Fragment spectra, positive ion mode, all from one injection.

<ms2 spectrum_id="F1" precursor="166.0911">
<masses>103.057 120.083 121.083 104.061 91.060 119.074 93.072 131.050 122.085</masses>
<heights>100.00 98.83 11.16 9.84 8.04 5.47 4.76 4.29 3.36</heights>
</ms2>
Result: Formula candidates: C6H16NO2S+ (score 0.38, explains 47%). Observed at 38 s.

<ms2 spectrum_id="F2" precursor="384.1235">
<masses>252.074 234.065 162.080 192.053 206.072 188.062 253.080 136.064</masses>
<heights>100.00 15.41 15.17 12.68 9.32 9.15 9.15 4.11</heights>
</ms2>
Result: Formula candidates: C16H22N3O6S+ (score 0.15, explains 96%). Observed at 82 s.

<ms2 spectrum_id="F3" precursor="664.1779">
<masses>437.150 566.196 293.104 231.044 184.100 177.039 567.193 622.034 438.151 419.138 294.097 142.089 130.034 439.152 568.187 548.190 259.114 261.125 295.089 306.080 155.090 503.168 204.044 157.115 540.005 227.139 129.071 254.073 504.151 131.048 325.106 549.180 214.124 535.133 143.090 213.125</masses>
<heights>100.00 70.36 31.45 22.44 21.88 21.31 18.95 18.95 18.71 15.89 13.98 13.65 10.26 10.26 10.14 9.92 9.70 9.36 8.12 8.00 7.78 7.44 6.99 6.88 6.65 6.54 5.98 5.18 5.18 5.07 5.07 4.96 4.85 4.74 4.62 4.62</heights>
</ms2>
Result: Precursor loses H3PO4 to 566.196. By mass alone: 129.071 C10H9+. Observed at 94 s.

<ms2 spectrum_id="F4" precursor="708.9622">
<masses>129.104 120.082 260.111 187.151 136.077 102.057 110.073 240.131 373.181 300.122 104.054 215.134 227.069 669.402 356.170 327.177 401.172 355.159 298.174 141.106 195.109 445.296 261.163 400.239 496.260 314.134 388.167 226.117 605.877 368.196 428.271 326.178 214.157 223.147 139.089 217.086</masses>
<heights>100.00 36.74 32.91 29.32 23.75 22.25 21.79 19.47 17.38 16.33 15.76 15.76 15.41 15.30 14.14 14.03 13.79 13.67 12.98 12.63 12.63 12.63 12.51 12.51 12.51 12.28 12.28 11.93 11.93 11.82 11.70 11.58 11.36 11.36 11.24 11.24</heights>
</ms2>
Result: By mass alone: 139.089 C7H11N2O+, 102.057 C4H8NO2+. Observed at 180 s.

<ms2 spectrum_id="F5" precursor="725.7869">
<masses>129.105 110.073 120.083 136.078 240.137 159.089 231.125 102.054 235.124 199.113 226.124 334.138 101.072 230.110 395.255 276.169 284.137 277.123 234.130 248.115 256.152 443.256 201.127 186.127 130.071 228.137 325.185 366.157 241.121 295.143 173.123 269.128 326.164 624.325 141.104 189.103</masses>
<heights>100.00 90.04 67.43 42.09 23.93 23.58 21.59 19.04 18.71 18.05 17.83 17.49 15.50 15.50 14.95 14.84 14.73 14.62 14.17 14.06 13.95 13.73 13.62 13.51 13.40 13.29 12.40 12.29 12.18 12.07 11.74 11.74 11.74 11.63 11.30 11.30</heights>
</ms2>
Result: By mass alone: 141.104 C7H13N2O+, 102.054 C4H8NO2+, 101.072 C4H9N2O+. Observed at 212 s.

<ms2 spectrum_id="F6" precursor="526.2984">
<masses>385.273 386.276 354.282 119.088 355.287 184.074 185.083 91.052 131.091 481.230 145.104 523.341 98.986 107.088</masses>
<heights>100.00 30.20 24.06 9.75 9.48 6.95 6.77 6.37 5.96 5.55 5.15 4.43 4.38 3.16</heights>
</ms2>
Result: The ion is C27H45NO7P+. Observed at 313 s.

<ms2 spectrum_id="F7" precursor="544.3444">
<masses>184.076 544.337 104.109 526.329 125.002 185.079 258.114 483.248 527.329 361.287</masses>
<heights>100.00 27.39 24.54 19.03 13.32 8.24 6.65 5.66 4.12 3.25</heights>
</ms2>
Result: Probably LPC 20:4, C28H50NO7P, as [M+H]+. Confidence 0.89. Observed at 317 s.
Annotated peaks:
  544.337 C28H51NO7P+ (precursor)
  526.329 C28H49NO6P+ loss of H2O
  258.114 C15H16NO3+
  184.076 C12H10NO+

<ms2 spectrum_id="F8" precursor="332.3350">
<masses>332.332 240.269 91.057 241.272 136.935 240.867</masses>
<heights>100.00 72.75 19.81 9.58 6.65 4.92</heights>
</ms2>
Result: Tentatively Benzyl-dimethyl-tetradecylammonium, CCCCCCCCCCCCCC[N+](C)(C)Cc1ccccc1 or a related isomer (C23H42N, [M]+). This scan alone may not settle the call. Confidence 0.60. Observed at 346 s.
Annotated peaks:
  332.332 C23H42N+ (precursor)
  240.269 C16H34N+ loss of C7H8
Structure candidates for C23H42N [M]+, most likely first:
  Benzyl-dimethyl-tetradecylammonium, CCCCCCCCCCCCCC[N+](C)(C)Cc1ccccc1: 0.26
  none of these: 0.74

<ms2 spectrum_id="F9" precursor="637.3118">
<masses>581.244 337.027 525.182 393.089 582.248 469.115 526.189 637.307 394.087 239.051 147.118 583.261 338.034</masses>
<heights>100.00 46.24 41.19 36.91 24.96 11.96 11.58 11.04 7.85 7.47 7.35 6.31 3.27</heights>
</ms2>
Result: Best ion formula, uncertain: C33H51O8P2+. Confidence 0.58. Observed at 428 s.
Annotated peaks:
  637.307 C33H51O8P2+ (precursor)
  583.261 C29H45O8P2+ loss of C4H6
  581.244 C29H43O8P2+ loss of C4H8
  525.182 C25H35O8P2+
  469.115 C21H27O8P2+
  393.089 C15H23O8P2+
  147.118 C11H15+
Structure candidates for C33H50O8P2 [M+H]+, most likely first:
  CC(C)(C)c1ccc(OP2(=O)OCC3(CO2)COP(=O)(Oc2ccc(C(C)(C)C)cc2C(C)(C)C)OC3)c(C(C)(C)C)c1: 0.47
  none of these: 0.53

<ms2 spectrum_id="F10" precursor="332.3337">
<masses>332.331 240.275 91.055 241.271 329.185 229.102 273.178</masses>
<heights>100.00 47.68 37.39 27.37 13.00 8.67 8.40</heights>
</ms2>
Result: Best ion formula, uncertain: C23H42N+. This scan alone may not settle the call. Observed at 452 s.

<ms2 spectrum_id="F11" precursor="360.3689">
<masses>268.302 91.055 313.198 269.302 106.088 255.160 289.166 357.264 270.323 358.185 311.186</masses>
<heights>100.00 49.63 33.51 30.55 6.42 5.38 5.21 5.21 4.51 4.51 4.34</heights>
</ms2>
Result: [M]+ of C25H46N; probably Cetalkonium, CCCCCCCCCCCCCCCC[N+](C)(C)Cc1ccccc1 or a near isomer. This scan alone may not settle the call. Confidence 0.77. Observed at 491 s.
Annotated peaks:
  268.302 C18H38N+ loss of C7H8
  91.055 C7H7+
Structure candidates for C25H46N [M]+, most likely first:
  Cetalkonium, CCCCCCCCCCCCCCCC[N+](C)(C)Cc1ccccc1: 0.77
  none of these: 0.23

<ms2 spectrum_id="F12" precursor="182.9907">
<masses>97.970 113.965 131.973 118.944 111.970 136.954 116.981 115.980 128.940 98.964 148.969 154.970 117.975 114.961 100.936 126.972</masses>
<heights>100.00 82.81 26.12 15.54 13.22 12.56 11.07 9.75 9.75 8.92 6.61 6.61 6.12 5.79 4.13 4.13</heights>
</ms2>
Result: Likely inorganic or metal-containing ion. Confidence 0.80. Observed at 628 s.

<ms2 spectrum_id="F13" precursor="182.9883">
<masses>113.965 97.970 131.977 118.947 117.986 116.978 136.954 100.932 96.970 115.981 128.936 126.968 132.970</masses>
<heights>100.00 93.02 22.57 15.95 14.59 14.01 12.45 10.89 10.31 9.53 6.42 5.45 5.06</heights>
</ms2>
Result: Likely inorganic or metal-containing ion. Confidence 0.80. Observed at 634 s.

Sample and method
Organism: Mus musculus
Instrument: micrOTOF-Q II
Preparation in this study: Heart tissue extracted into aqueous and organic phases; analysed by LC-MS on a micrOTOF-Q II.
Strain: C3H/HeJ
Material: heart tissue
Extract: aqueous
Treatment: infected with Trypanosoma cruzi
Data set: Determinants of Chagas disease progression
MassIVE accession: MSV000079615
